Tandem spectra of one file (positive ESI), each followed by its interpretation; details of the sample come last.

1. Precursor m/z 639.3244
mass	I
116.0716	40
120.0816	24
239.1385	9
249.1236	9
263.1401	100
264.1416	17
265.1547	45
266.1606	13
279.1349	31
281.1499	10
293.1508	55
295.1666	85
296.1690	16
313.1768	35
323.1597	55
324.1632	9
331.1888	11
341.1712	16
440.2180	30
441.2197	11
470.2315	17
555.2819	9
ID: Ion C30H47N4O11+, likely [M+H]+ of C30H46N4O11; structure open. Observed at 3.4 min.
Candidates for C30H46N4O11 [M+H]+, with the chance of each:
  11% CC(C)CC(NC(=O)C(NCC(=O)C(O)C(O)C(O)CO)C(C)O)C(=O)NC(Cc1ccccc1)C(=O)N1CCCC1C(=O)O (in silico)
  6% CCC(C)C(NC(=O)C(NCC(=O)C(O)C(O)C(O)CO)C(C)O)C(=O)NC(Cc1ccccc1)C(=O)N1CCCC1C(=O)O (in silico)
  83% something else
Assigned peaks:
  331.1888 = C15H27N2O6+
  313.1768 = C15H25N2O5+
  295.1666 = C15H23N2O4+
  293.1508 = C15H21N2O4+
  281.1499 = C14H21N2O4+
  279.1349 = C14H19N2O4+
  265.1547 = C14H21N2O3+
  263.1401 = C14H19N2O3+
  249.1236 = C13H17N2O3+
  120.0816 = C8H10N+
  116.0716 = C5H10NO2+

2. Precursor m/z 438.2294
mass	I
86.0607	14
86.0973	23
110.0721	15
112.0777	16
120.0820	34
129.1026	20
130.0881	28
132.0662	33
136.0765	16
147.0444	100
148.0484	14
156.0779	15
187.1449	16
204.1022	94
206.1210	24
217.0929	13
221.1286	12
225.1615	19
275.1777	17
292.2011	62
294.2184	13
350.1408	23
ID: Tentative composition C26H32NO5+. Observed at 3.4 min.
Assigned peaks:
  350.1408 = C21H20NO4+
  204.1022 = C12H14NO2+
  147.0444 = C9H7O2+
  136.0765 = C8H10NO+
  132.0662 = C5H10NO3+
  130.0881 = C6H12NO2+
  120.0820 = C8H10N+
  112.0777 = C6H10NO+
  86.0973 = C5H12N+
  86.0607 = C4H8NO+

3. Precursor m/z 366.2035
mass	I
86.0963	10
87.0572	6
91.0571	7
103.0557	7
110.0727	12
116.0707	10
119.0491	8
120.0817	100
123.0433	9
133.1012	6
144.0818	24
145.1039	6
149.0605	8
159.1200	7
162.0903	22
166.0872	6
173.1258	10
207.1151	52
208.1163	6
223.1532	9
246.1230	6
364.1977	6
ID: Tentative composition C18H28N3O5+. Observed at 3.4 min.
Candidates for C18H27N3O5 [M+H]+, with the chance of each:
  16% Ser-Phe-Leu, CC(C)CC(NC(=O)C(Cc1ccccc1)NC(=O)C(N)CO)C(=O)O
  9% Leu-Ser-Phe, CC(C)CC(N)C(=O)NC(CO)C(=O)NC(Cc1ccccc1)C(=O)O
  5% Ser-Leu-Phe, CC(C)CC(NC(=O)C(N)CO)C(=O)NC(Cc1ccccc1)C(=O)O
  4% Ser-Phe-Ile, CCC(C)C(NC(=O)C(Cc1ccccc1)NC(=O)C(N)CO)C(=O)O
  3% Phe-Ser-Ile, CCC(C)C(NC(=O)C(CO)NC(=O)C(N)Cc1ccccc1)C(=O)O
  63% something else
Assigned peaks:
  207.1151 = C11H15N2O2+
  166.0872 = C9H12NO2+
  149.0605 = C9H9O2+
  144.0818 = C10H10N+
  133.1012 = C10H13+
  120.0817 = C8H10N+
  119.0491 = C8H7O+
  116.0707 = C5H10NO2+
  110.0727 = C5H8N3+
  103.0557 = C8H7+
  87.0572 = C3H7N2O+
  86.0963 = C5H12N+

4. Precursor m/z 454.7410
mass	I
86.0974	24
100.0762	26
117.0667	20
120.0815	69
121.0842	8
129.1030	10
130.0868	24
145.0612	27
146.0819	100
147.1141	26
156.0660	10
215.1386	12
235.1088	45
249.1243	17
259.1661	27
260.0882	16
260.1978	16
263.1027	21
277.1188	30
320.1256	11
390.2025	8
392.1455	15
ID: Low-mass fragments fit 146.0819 C6H12NO3+, 120.0815 C8H10N+, 86.0974 C5H12N+. Observed at 3.5 min.

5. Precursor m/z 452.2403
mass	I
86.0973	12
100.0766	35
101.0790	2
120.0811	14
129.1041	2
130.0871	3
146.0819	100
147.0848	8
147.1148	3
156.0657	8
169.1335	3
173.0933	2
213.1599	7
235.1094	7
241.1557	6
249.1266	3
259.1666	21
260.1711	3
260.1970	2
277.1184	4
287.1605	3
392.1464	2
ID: Ion C22H34N3O7+, likely [M+H]+ of C22H33N3O7; structure open. Likely class: Carboxylic acids and derivatives. Observed at 3.5 min.
Assigned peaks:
  259.1666 = C12H23N2O4+
  241.1557 = C12H21N2O3+
  235.1094 = C12H15N2O3+
  213.1599 = C11H21N2O2+
  156.0657 = C7H10NO3+
  146.0819 = C6H12NO3+
  120.0811 = C8H10N+
  100.0766 = C5H10NO+
  86.0973 = C5H12N+

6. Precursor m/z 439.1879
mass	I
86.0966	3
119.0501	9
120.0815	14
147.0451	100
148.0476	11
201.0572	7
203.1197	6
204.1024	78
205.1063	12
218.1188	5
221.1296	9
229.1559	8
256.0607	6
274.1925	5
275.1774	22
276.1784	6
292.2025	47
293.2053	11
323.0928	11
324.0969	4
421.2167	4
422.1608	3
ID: Ion C24H27N2O6+, likely [M+H]+ of C24H26N2O6; structure open. A better scan would help confirm this. Observed at 3.5 min.
Assigned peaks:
  323.0928 = C19H15O5+
  275.1774 = C16H23N2O2+
  256.0607 = C14H10NO4+
  221.1296 = C12H17N2O2+
  218.1188 = C13H16NO2+
  204.1024 = C12H14NO2+
  203.1197 = C12H15N2O+
  201.0572 = C12H9O3+
  147.0451 = C9H7O2+
  120.0815 = C8H10N+
  119.0501 = C8H7O+

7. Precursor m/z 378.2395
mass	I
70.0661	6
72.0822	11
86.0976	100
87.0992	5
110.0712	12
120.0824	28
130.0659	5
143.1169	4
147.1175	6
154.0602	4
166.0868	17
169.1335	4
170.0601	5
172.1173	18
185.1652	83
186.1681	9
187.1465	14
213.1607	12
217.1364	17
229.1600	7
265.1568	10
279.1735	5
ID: Tentatively Val-Leu-Phe, CC(C)CC(NC(=O)C(N)C(C)C)C(=O)NC(Cc1ccccc1)C(=O)O or a related isomer (C20H31N3O4, [M+H]+). Likely class: Polypeptides. Observed at 3.5 min.
Assigned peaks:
  279.1735 = C15H23N2O3+
  265.1568 = C14H21N2O3+
  229.1600 = C16H21O+
  217.1364 = C13H17N2O+
  213.1607 = C11H21N2O2+
  187.1465 = C9H19N2O2+
  185.1652 = C10H21N2O+
  170.0601 = C11H8NO+
  169.1335 = C9H17N2O+
  166.0868 = C9H12NO2+
  147.1175 = C11H15+
  130.0659 = C9H8N+
  120.0824 = C8H10N+
  110.0712 = C5H8N3+
  86.0976 = C5H12N+
  72.0822 = C4H10N+
  70.0661 = C4H8N+

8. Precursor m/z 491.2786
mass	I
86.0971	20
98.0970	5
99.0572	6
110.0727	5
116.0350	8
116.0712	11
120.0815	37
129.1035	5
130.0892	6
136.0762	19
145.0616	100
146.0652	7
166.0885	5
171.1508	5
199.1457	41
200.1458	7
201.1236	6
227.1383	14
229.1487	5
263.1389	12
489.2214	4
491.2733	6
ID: Low-mass fragments fit 120.0815 C8H10N+, 116.0712 C5H10NO2+, 116.0350 C4H6NO3+, 99.0572 C4H7N2O+, 98.0970 C6H12N+, 86.0971 C5H12N+. Observed at 3.5 min.

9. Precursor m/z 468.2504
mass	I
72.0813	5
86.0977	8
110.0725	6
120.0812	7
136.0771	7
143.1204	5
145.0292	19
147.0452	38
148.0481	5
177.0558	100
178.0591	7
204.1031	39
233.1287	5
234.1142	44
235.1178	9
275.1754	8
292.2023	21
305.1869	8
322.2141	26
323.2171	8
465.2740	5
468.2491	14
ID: Tentatively COc1cc(C=CC(=O)NCCCCN(CCCN)C(=O)C=Cc2ccc(O)cc2)ccc1O or a related isomer (C26H33N3O5, [M+H]+). Likely class: Cinnamic acids and derivatives. Observed at 3.6 min.
Candidates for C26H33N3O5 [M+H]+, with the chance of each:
  12% COc1cc(C=CC(=O)NCCCCN(CCCN)C(=O)C=Cc2ccc(O)cc2)ccc1O
  11% COc1cc(C=CC(=O)NCCCCNCCCNC(=O)C=Cc2ccc(O)cc2)ccc1O
  10% COc1cc(C=CC(=O)N(CCCCN)CCCNC(=O)C=Cc2ccc(O)cc2)ccc1O
  5% COc1cc(C=CC(=O)NCCCNCCCCNC(=O)C=Cc2ccc(O)cc2)ccc1O
  62% something else
Assigned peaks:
  468.2491 = C26H34N3O5+ precursor
  322.2141 = C17H28N3O3+
  305.1869 = C17H25N2O3+
  292.2023 = C16H26N3O2+
  275.1754 = C16H23N2O2+
  234.1142 = C13H16NO3+
  233.1287 = C13H17N2O2+
  204.1031 = C12H14NO2+
  177.0558 = C10H9O3+
  147.0452 = C9H7O2+
  145.0292 = C9H5O2+
  136.0771 = C8H10NO+
  120.0812 = C8H10N+
  110.0725 = C5H8N3+
  86.0977 = C5H12N+
  72.0813 = C4H10N+

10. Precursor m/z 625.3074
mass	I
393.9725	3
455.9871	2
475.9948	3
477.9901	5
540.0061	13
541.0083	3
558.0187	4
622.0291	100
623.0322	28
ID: Tentative composition C29H45N4O11+. A better scan would help confirm this. Much of the strong signal is not assigned to this ion. Observed at 3.6 min.

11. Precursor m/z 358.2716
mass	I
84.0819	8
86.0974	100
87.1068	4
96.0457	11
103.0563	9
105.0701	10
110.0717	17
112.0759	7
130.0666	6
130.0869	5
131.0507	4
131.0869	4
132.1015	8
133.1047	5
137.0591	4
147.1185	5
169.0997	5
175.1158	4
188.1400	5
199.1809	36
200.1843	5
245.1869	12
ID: Tentatively Leu-leu-leu, CC(C)CC(N)C(=O)NC(CC(C)C)C(=O)NC(CC(C)C)C(=O)O or a related isomer (C18H35N3O4, [M+H]+). Observed at 3.6 min.
Candidates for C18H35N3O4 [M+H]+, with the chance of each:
  20% Leu-leu-leu, CC(C)CC(N)C(=O)NC(CC(C)C)C(=O)NC(CC(C)C)C(=O)O
  5% Ile-Ile-Ile, CCC(C)C(N)C(=O)NC(C(=O)NC(C(=O)O)C(C)CC)C(C)CC
  75% something else
Assigned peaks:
  245.1869 = C12H25N2O3+
  199.1809 = C11H23N2O+
  188.1400 = C8H18N3O2+
  147.1185 = C11H15+
  132.1015 = C6H14NO2+
  131.0507 = C9H7O+
  130.0869 = C6H12NO2+
  130.0666 = C9H8N+
  112.0759 = C6H10NO+
  110.0717 = C5H8N3+
  105.0701 = C8H9+
  96.0457 = C5H6NO+
  86.0974 = C5H12N+
  84.0819 = C5H10N+

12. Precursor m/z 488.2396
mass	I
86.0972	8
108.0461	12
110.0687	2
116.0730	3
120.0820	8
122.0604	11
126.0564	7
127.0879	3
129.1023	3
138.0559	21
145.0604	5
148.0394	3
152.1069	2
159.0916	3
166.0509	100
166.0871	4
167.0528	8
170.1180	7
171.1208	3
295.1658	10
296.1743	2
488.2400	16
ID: Formula candidates: C25H34N3O7+ (89% of fragment height). Low-mass fragments fit 145.0604 C5H9N2O3+, 120.0820 C8H10N+, 108.0461 C6H6NO+, 86.0972 C5H12N+. Observed at 3.6 min.

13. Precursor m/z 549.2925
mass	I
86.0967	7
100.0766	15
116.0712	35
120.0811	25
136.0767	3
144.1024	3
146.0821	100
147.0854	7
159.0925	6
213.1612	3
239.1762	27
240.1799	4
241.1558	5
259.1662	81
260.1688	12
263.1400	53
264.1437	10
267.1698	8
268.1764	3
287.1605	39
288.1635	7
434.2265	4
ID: Tentative composition C27H41N4O8+. Observed at 3.7 min.
Assigned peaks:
  287.1605 = C13H23N2O5+
  263.1400 = C14H19N2O3+
  259.1662 = C12H23N2O4+
  241.1558 = C12H21N2O3+
  239.1762 = C13H23N2O2+
  159.0925 = C10H11N2+
  146.0821 = C6H12NO3+
  120.0811 = C8H10N+
  116.0712 = C5H10NO2+
  100.0766 = C5H10NO+
  86.0967 = C5H12N+

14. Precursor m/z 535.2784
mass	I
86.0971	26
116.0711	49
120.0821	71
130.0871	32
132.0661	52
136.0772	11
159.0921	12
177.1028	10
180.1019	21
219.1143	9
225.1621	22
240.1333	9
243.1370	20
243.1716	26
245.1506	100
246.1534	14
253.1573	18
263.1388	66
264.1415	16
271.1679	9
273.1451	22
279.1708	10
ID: Ion C26H39N4O8+, likely [M+H]+ of C26H38N4O8; structure open. Likely class: Polypeptides. Observed at 3.7 min.
Assigned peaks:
  279.1708 = C15H23N2O3+
  273.1451 = C12H21N2O5+
  271.1679 = C13H23N2O4+
  253.1573 = C13H21N2O3+
  245.1506 = C11H21N2O4+
  243.1716 = C12H23N2O3+
  243.1370 = C11H19N2O4+
  225.1621 = C12H21N2O2+
  219.1143 = C12H15N2O2+
  180.1019 = C10H14NO2+
  177.1028 = C10H13N2O+
  159.0921 = C10H11N2+
  136.0772 = C8H10NO+
  132.0661 = C5H10NO3+
  130.0871 = C6H12NO2+
  120.0821 = C8H10N+
  116.0711 = C5H10NO2+
  86.0971 = C5H12N+

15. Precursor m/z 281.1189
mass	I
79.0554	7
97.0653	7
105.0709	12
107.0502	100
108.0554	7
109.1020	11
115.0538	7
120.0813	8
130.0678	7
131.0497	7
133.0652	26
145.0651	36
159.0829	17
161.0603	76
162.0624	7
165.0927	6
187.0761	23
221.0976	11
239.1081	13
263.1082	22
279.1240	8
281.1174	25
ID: The ion is C18H17O3+. Observed at 3.7 min.
Candidates, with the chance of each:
  24% Enterolactone, O=C1OCC(Cc2cccc(O)c2)C1Cc1cccc(O)c1 as [M+H-H2O]+
  9% O=CC(=Cc1ccc(O)cc1)CC=Cc1ccc(O)cc1 as [M+H]+
  67% something else
Assigned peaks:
  281.1174 = C18H17O3+ precursor
  263.1082 = C18H15O2+
  239.1081 = C16H15O2+
  221.0976 = C16H13O+
  187.0761 = C12H11O2+
  165.0927 = C10H13O2+
  161.0603 = C10H9O2+
  145.0651 = C10H9O+
  133.0652 = C9H9O+
  131.0497 = C9H7O+
  115.0538 = C9H7+
  107.0502 = C7H7O+
  105.0709 = C8H9+
  97.0653 = C6H9O+
  79.0554 = C6H7+

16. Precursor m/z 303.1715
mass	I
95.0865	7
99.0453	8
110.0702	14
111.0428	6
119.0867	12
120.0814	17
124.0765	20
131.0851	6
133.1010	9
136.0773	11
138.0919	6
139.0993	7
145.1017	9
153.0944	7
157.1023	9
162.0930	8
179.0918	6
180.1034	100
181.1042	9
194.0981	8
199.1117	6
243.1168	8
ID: Tentative composition C17H23N2O3+. Observed at 3.7 min.
Assigned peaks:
  199.1117 = C14H15O+
  194.0981 = C14H12N+
  180.1034 = C10H14NO2+
  162.0930 = C10H12NO+
  157.1023 = C12H13+
  145.1017 = C11H13+
  138.0919 = C8H12NO+
  136.0773 = C8H10NO+
  133.1010 = C10H13+
  131.0851 = C10H11+
  124.0765 = C7H10NO+
  120.0814 = C8H10N+
  119.0867 = C9H11+
  99.0453 = C5H7O2+
  95.0865 = C7H11+

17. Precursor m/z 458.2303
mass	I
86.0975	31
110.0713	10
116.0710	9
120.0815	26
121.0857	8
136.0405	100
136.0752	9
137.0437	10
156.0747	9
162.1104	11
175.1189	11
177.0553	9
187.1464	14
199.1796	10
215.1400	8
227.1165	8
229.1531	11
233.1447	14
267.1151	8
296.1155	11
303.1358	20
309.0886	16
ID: Low-mass fragments fit 120.0815 C8H10N+, 116.0710 C5H10NO2+, 86.0975 C5H12N+. Observed at 3.7 min.

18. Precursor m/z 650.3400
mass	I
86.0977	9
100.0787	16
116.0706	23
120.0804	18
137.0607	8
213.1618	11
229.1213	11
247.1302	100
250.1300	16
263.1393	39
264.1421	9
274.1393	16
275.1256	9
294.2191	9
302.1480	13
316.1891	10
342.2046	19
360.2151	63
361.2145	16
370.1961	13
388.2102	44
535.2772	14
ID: Ion C31H48N5O10+, likely [M+H]+ of C31H47N5O10; structure open. Likely class: Carboxylic acids and derivatives. Observed at 3.8 min.
Assigned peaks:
  535.2772 = C26H39N4O8+
  388.2102 = C17H30N3O7+
  361.2145 = C20H29N2O4+
  360.2151 = C16H30N3O6+
  342.2046 = C16H28N3O5+
  316.1891 = C14H26N3O5+
  294.2191 = C16H28N3O2+
  275.1256 = C11H19N2O6+
  263.1393 = C14H19N2O3+
  247.1302 = C10H19N2O5+
  229.1213 = C10H17N2O4+
  213.1618 = C11H21N2O2+
  137.0607 = C8H9O2+
  120.0804 = C8H10N+
  116.0706 = C5H10NO2+
  86.0977 = C5H12N+

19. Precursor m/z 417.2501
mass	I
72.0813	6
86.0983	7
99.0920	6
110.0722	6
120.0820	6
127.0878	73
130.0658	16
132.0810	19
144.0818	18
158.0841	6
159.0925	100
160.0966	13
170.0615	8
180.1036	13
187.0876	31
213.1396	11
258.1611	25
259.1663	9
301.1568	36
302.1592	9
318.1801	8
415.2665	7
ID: Ion C22H33N4O4+, likely [M+H]+ of C22H32N4O4; structure open. Likely class: Polypeptides. Observed at 3.8 min.
Candidates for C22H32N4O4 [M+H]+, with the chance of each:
  8% CC(C)CC(NC(=O)C(Cc1c[nH]c2ccccc12)NC(=O)C(N)C(C)C)C(=O)O
  5% CCC(C)C(NC(=O)C(Cc1c[nH]c2ccccc12)NC(=O)C(N)C(C)C)C(=O)O
  87% something else
Assigned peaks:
  301.1568 = C17H21N2O3+
  258.1611 = C15H20N3O+
  213.1396 = C14H17N2+
  187.0876 = C11H11N2O+
  180.1036 = C10H14NO2+
  170.0615 = C11H8NO+
  159.0925 = C10H11N2+
  144.0818 = C10H10N+
  132.0810 = C9H10N+
  130.0658 = C9H8N+
  127.0878 = C6H11N2O+
  120.0820 = C8H10N+
  110.0722 = C5H8N3+
  99.0920 = C5H11N2+
  86.0983 = C5H12N+
  72.0813 = C4H10N+

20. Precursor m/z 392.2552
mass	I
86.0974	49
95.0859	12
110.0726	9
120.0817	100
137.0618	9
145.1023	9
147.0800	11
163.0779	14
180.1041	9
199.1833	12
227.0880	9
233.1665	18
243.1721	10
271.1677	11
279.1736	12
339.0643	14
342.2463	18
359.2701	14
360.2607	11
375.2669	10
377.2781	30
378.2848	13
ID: Tentative composition C21H34N3O4+. Observed at 3.8 min.
Candidates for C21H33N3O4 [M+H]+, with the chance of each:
  10% Ile-Phe-Leu, CCC(C)C(N)C(=O)NC(Cc1ccccc1)C(=O)NC(CC(C)C)C(=O)O
  8% Leu-Phe-Leu, CC(C)CC(N)C(=O)NC(Cc1ccccc1)C(=O)NC(CC(C)C)C(=O)O
  7% Leu-Leu-Phe, CC(C)CC(N)C(=O)NC(CC(C)C)C(=O)NC(Cc1ccccc1)C(=O)O
  5% Leu-Phe-Ile, CCC(C)C(NC(=O)C(Cc1ccccc1)NC(=O)C(N)CC(C)C)C(=O)O
  5% Ile-Phe-Ile, CCC(C)C(N)C(=O)NC(Cc1ccccc1)C(=O)NC(C(=O)O)C(C)CC
  65% something else
Assigned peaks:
  271.1677 = C13H23N2O4+
  243.1721 = C12H23N2O3+
  233.1665 = C14H21N2O+
  199.1833 = C11H23N2O+
  180.1041 = C10H14NO2+
  145.1023 = C11H13+
  137.0618 = C8H9O2+
  120.0817 = C8H10N+
  110.0726 = C5H8N3+
  95.0859 = C7H11+
  86.0974 = C5H12N+

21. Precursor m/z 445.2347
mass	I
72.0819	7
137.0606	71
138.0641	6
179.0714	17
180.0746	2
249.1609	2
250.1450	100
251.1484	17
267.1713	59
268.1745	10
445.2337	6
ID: Tentatively JBIR-94, COc1cc(CCC(=O)NCCCCNC(=O)CCc2ccc(O)c(OC)c2)ccc1O (C24H32N2O6, [M+H]+). Likely class: Phenols. Observed at 3.9 min.
Candidates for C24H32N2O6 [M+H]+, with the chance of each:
  69% JBIR-94, COc1cc(CCC(=O)NCCCCNC(=O)CCc2ccc(O)c(OC)c2)ccc1O
  31% something else
Assigned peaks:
  445.2337 = C24H33N2O6+ precursor
  267.1713 = C14H23N2O3+
  250.1450 = C14H20NO3+
  179.0714 = C10H11O3+
  137.0606 = C8H9O2+
  72.0819 = C4H10N+

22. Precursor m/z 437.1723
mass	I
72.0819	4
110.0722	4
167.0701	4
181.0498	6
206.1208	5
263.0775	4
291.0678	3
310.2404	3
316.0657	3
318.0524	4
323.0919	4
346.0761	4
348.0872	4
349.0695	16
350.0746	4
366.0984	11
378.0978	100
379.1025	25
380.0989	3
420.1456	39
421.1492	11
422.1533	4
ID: Mass differences fit NH3 to 420.1456, C3H9N to 378.0978. Observed at 3.9 min.

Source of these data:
Organism: Mus musculus
MS platform: maXis
Preparation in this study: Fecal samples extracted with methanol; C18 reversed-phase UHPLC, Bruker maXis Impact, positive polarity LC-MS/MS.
Sample: method: C18 RP-UHPLC, positive mode, maXis Impact; material: feces; extract: methanol
Dataset: SEED Mouse Fecal
